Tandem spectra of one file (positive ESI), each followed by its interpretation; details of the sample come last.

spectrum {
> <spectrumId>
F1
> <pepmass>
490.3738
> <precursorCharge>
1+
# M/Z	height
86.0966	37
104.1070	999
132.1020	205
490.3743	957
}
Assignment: [M+H]+ of C26H51NO7; probably LDGCC 16:0, CCCCCCCCCCCCCCCC(=O)OCC(O)COC(OCC[N+](C)(C)C)C(=O)[O-] or a near isomer. Estimated probability 0.84. RT = 600 s.
Candidates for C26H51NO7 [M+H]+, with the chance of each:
  LDGCC 16:0, CCCCCCCCCCCCCCCC(=O)OCC(O)COC(OCC[N+](C)(C)C)C(=O)[O-]: 0.84
  something else: 0.16
Peak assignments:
  104.1070 C5H14NO+
  132.1020 C6H14NO2+
  490.3743 C26H52NO7+ precursor

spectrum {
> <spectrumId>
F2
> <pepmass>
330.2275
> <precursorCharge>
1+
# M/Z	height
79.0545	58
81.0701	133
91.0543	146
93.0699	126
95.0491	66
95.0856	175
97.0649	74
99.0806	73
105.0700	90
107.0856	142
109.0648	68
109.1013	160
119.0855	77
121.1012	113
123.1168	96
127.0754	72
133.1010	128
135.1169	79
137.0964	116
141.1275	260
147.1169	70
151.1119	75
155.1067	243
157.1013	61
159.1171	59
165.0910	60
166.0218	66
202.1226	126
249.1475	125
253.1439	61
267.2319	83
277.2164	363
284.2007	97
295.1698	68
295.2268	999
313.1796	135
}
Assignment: Likely formula C17H28O5 ([M+NH4]+, ion C17H32NO5+). RT = 595 s

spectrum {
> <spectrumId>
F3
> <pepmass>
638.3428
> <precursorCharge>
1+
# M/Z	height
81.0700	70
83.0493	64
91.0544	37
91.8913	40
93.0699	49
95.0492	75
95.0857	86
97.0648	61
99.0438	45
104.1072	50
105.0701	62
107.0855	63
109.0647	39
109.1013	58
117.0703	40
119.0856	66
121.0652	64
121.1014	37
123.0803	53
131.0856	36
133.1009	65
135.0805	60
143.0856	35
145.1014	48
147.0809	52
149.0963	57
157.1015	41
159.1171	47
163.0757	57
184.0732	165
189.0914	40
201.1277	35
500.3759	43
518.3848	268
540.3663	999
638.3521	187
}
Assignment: Precursor loses H3PO4 to 540.3663. Fragments with one fitting formula: 149.0963 C10H13O+, 135.0805 C9H11O+, 133.1009 C10H13+, 123.0803 C8H11O+, 121.0652 C8H9O+, 119.0856 C9H11+, 109.1013 C8H13+, 107.0855 C8H11+, 105.0701 C8H9+, 104.1072 C5H14NO+, 97.0648 C6H9O+, 95.0857 C7H11+, 95.0492 C6H7O+, 83.0493 C5H7O+, 81.0700 C6H9+. RT = 595 s

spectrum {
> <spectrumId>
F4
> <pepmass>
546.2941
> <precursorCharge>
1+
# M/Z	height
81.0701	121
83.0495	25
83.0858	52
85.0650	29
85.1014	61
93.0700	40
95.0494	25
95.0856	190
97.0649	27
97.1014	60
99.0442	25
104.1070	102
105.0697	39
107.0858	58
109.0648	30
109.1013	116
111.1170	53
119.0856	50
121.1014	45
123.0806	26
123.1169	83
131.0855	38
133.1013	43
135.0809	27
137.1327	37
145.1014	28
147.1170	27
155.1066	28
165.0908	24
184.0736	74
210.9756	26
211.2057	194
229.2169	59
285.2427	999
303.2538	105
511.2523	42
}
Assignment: A weak lead: SQMG 14:0, C23H44O11S, [M+NH4]+. Estimated probability 0.53. RT = 594 s.
Peak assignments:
  81.0701 C6H9+
  83.0858 C6H11+
  85.1014 C6H13+
  93.0700 C7H9+
  95.0856 C7H11+
  97.1014 C7H13+
  107.0858 C8H11+
  109.1013 C8H13+
  111.1170 C8H15+
  119.0856 C9H11+
  121.1014 C9H13+
  123.1169 C9H15+
  133.1013 C10H13+
  211.2057 C14H27O+
  229.2169 C14H29O2+
  285.2427 C17H33O3+
  303.2538 C17H35O4+

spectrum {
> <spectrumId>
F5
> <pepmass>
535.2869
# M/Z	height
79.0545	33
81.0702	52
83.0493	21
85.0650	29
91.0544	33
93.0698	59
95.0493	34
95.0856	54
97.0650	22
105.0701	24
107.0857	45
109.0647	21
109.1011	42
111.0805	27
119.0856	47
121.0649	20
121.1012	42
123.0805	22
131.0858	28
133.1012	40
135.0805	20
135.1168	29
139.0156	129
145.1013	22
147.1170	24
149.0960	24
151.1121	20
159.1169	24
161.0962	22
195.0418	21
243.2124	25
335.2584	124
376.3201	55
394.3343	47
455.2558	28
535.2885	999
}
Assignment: Likely formula C27H44O9 ([M+Na]+, ion C27H44NaO9+). This ion alone may not settle the call. Estimated probability 0.84. RT = 579 s.
Peak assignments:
  79.0545 C6H7+
  81.0702 C6H9+
  83.0493 C5H7O+
  85.0650 C5H9O+
  91.0544 C7H7+
  93.0698 C7H9+
  95.0493 C6H7O+
  95.0856 C7H11+
  97.0650 C6H9O+
  105.0701 C8H9+
  107.0857 C8H11+
  109.0647 C7H9O+
  109.1011 C8H13+
  111.0805 C7H11O+
  119.0856 C9H11+
  121.0649 C8H9O+
  121.1012 C9H13+
  123.0805 C8H11O+
  131.0858 C10H11+
  133.1012 C10H13+
  135.0805 C9H11O+
  135.1168 C10H15+
  145.1013 C11H13+
  147.1170 C11H15+
  149.0960 C10H13O+
  151.1121 C10H15O+
  159.1169 C12H15+
  161.0962 C11H13O+
  335.2584 C21H35O3+
  535.2885 C27H44NaO9+ precursor

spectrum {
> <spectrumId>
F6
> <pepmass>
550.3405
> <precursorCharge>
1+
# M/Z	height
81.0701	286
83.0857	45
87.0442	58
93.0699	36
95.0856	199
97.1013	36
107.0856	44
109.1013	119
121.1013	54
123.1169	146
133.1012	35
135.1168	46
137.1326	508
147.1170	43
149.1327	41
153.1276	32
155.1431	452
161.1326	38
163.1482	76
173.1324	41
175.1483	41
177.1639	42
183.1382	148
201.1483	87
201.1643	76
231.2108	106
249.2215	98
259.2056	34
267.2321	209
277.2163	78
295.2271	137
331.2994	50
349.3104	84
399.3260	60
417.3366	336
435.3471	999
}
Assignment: Likely formula C27H48O8S ([M+NH4]+, ion C27H52NO8S+). Estimated probability 0.89. RT = 598 s.
Peak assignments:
  81.0701 C6H9+
  83.0857 C6H11+
  87.0442 C4H7O2+
  95.0856 C7H11+
  107.0856 C8H11+
  109.1013 C8H13+
  121.1013 C9H13+
  123.1169 C9H15+
  135.1168 C10H15+
  137.1326 C10H17+
  147.1170 C11H15+
  149.1327 C11H17+
  155.1431 C10H19O+
  163.1482 C12H19+
  173.1324 C13H17+
  175.1483 C13H19+
  177.1639 C13H21+
  183.1382 C11H19O2+
  201.1483 C11H21O3+
  201.1643 C15H21+
  231.2108 C17H27+
  249.2215 C17H29O+
  267.2321 C17H31O2+
  277.2163 C18H29O2+
  295.2271 C18H31O3+
  331.2994 C23H39O+
  349.3104 C23H41O2+

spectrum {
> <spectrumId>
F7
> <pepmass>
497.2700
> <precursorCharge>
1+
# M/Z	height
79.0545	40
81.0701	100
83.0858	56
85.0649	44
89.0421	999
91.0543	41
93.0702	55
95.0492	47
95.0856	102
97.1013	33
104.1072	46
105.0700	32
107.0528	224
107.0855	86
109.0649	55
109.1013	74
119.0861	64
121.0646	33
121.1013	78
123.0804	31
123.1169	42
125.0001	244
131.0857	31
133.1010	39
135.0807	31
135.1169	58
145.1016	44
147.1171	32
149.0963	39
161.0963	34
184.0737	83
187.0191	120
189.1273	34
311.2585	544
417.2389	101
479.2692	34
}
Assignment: Fragments with one fitting formula: 135.1169 C10H15+, 121.1013 C9H13+, 119.0861 C9H11+, 109.1013 C8H13+, 109.0649 C7H9O+, 107.0855 C8H11+, 95.0856 C7H11+, 93.0702 C7H9+, 83.0858 C6H11+, 81.0701 C6H9+. Formula candidates: C28H42NaO4S+ 0.10. RT = 583 s

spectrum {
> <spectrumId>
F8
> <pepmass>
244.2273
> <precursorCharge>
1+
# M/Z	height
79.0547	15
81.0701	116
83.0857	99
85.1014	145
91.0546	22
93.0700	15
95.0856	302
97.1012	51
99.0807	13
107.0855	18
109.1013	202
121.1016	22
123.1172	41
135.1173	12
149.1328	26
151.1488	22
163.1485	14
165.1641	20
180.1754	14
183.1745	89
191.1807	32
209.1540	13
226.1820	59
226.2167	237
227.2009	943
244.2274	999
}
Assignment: Tentatively N-(3-hydroxypropyl)undecanamide, CCCCCCCCCCC(=O)NCCCO or a related isomer (C14H29NO2, [M+H]+). Likely class: Organonitrogen compounds. Estimated probability 0.52. RT = 582 s.
Candidates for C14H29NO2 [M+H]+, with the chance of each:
  N-lauroylethanolamine, CCCCCCCCCCCC(=O)NCCO: 0.30
  N-(3-hydroxypropyl)undecanamide, CCCCCCCCCCC(=O)NCCCO: 0.11
  2-aminoethyl dodecanoate, CCCCCCCCCCCC(=O)OCCN: 0.05
  something else: 0.54
Peak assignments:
  81.0701 C6H9+
  83.0857 C6H11+
  85.1014 C6H13+
  95.0856 C7H11+
  97.1012 C7H13+
  109.1013 C8H13+
  123.1172 C9H15+
  183.1745 C12H23O+ loss of C2H7NO
  226.2167 C14H28NO+ loss of H2O
  227.2009 C14H27O2+ loss of NH3
  244.2274 C14H30NO2+ precursor

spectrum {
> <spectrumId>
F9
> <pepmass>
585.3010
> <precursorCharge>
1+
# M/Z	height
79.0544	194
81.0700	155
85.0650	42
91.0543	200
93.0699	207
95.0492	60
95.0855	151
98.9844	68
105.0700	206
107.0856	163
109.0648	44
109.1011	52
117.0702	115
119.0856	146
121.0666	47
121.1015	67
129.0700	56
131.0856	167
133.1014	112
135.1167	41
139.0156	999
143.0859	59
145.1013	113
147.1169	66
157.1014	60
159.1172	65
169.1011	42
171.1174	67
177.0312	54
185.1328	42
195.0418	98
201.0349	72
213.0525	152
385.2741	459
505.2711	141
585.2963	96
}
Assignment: Fragments with one fitting formula: 171.1174 C13H15+, 159.1172 C12H15+, 157.1014 C12H13+, 147.1169 C11H15+, 145.1013 C11H13+, 143.0859 C11H11+, 133.1014 C10H13+, 131.0856 C10H11+, 129.0700 C10H9+, 121.1015 C9H13+, 119.0856 C9H11+, 117.0702 C9H9+, 109.1011 C8H13+, 107.0856 C8H11+, 105.0700 C8H9+, 95.0855 C7H11+, 95.0492 C6H7O+, 93.0699 C7H9+, 91.0543 C7H7+, 81.0700 C6H9+, 79.0544 C6H7+. RT = 592 s

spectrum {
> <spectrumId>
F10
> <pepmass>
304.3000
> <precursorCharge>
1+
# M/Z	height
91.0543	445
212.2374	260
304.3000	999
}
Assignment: [M]+ of C21H38N: Benzododecinium, CCCCCCCCCCCC[N+](C)(C)Cc1ccccc1, or an isomer much like it. Likely class: Benzene and substituted derivatives. Estimated probability 0.97. RT = 583 s.
Candidates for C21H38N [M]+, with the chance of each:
  Benzododecinium, CCCCCCCCCCCC[N+](C)(C)Cc1ccccc1: 0.97
  something else: 0.03
Peak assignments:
  91.0543 C7H7+
  212.2374 C14H30N+ loss of C7H8
  304.3000 C21H38N+ precursor

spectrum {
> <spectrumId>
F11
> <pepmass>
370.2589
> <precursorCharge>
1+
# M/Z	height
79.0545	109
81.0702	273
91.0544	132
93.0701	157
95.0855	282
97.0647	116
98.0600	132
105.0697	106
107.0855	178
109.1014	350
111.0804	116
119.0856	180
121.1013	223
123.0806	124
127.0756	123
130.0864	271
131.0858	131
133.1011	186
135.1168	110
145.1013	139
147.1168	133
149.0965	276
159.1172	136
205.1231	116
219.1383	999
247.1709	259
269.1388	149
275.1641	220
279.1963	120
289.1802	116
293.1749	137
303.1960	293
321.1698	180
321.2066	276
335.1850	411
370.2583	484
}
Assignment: Ion formula C20H36NO5+; adduct and structure open. This scan alone may not settle the call. Estimated probability 0.97. RT = 597 s.
Peak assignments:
  79.0545 C6H7+
  81.0702 C6H9+
  91.0544 C7H7+
  93.0701 C7H9+
  95.0855 C7H11+
  97.0647 C6H9O+
  105.0697 C8H9+
  107.0855 C8H11+
  109.1014 C8H13+
  111.0804 C7H11O+
  119.0856 C9H11+
  121.1013 C9H13+
  123.0806 C8H11O+
  127.0756 C7H11O2+
  131.0858 C10H11+
  133.1011 C10H13+
  135.1168 C10H15+
  145.1013 C11H13+
  147.1168 C11H15+
  149.0965 C10H13O+
  159.1172 C12H15+
  269.1388 C14H21O5+
  275.1641 C17H23O3+ loss of C3H13NO2
  279.1963 C17H27O3+ loss of C3H9NO2
  289.1802 C18H25O3+ loss of C2H11NO2
  293.1749 C17H25O4+ loss of C3H11NO
  303.1960 C19H27O3+ loss of CH9NO2
  321.2066 C19H29O4+ loss of CH7NO
  370.2583 C20H36NO5+ precursor

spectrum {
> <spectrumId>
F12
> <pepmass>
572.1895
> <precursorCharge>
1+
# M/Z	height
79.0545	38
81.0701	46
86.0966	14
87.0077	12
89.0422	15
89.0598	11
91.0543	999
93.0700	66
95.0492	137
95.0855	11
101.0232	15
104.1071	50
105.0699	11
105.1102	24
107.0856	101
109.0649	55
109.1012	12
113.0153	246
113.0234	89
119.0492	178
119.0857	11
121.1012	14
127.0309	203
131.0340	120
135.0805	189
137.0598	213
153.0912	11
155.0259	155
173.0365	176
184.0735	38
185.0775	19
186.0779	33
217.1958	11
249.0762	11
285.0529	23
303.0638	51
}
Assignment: Fragments with one fitting formula: 137.0598 C8H9O2+, 135.0805 C9H11O+, 131.0340 C5H7O4+, 113.0234 C5H5O3+, 109.0649 C7H9O+, 107.0856 C8H11+, 104.1071 C5H14NO+, 95.0492 C6H7O+, 93.0700 C7H9+, 91.0543 C7H7+. Formula candidates: C25H35NO12P+ 0.30. RT = 591 s

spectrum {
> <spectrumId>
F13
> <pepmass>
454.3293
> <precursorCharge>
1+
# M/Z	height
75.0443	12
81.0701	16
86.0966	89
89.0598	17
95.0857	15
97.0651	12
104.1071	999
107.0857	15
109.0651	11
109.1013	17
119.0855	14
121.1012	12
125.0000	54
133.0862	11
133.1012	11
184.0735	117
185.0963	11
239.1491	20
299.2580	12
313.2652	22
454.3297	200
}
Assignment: Likely the lipid LPC O-14:0 (C22H48NO6P, [M+H]+). Estimated probability 0.79. RT = 579 s.
Peak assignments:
  86.0966 C5H12N+
  104.1071 C5H14NO+
  125.0000 C2H6O4P+
  184.0735 C5H15NO4P+
  454.3297 C22H49NO6P+ precursor

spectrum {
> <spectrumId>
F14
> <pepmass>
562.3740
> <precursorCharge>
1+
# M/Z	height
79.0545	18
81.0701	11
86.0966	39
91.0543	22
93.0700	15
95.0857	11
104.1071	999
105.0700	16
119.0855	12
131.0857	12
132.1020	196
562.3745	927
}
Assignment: Best ion formula, uncertain: C32H52NO7+. Likely class: Glycerolipids. Estimated probability 0.85. RT = 589 s.
Peak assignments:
  104.1071 C5H14NO+
  132.1020 C6H14NO2+
  562.3745 C32H52NO7+ precursor

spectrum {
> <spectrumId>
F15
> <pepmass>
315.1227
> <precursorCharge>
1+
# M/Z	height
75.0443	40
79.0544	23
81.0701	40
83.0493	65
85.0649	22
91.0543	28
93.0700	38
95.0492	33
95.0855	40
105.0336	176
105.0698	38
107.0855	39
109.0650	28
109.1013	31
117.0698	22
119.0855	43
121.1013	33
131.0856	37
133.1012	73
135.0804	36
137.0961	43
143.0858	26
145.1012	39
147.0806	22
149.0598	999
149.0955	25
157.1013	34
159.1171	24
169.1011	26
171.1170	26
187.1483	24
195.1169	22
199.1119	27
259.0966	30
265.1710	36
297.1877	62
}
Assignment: Likely formula C18H18O5 ([M+H]+, ion C18H19O5+). Estimated probability 0.84. RT = 592 s.
Candidates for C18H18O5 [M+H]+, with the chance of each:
  Diethylene glycol dibenzoate, O=C(OCCOCCOC(=O)c1ccccc1)c1ccccc1: 0.21
  something else: 0.79
Peak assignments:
  81.0701 C6H9+
  83.0493 C5H7O+
  95.0855 C7H11+
  105.0336 C7H5O+
  119.0855 C9H11+
  133.1012 C10H13+
  137.0961 C9H13O+
  149.0598 C9H9O2+

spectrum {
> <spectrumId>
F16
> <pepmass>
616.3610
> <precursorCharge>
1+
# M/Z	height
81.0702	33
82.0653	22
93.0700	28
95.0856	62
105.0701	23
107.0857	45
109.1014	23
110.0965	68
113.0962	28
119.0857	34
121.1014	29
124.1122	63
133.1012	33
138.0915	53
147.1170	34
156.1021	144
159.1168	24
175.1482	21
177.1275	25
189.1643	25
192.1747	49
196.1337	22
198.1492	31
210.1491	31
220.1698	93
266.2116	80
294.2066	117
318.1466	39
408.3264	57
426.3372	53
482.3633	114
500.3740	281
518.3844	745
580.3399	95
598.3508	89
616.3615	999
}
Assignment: Precursor loses H2O to 598.3508, 2 H2O to 580.3399, H3PO4 to 518.3844. Fragments with one fitting formula: 156.1021 C8H14NO2+, 138.0915 C8H12NO+, 124.1122 C8H14N+, 110.0965 C7H12N+, 107.0857 C8H11+, 95.0856 C7H11+. Formula candidates: C33H55KNO7+ 0.31. RT = 594 s

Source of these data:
Source given for the study: Ocean Environmental Samples
Acquired on: Q Exactive
Setting: ocean, CCE P2107 cruise
Method: Q Exactive
Project: 220420 CCEP2107JA EnvMetabOrbi
Keywords: Ocean
